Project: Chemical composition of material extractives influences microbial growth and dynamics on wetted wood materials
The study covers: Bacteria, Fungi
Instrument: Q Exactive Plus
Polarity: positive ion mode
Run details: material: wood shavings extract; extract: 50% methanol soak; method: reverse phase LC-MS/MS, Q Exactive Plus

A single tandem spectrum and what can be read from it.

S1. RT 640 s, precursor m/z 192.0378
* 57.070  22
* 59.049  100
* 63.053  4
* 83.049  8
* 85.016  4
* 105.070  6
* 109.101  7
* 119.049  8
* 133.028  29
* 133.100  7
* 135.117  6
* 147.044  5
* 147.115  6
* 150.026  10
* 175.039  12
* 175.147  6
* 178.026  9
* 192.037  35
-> Losses from the precursor: C2H2O to 150.026. Formula: undetermined. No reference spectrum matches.
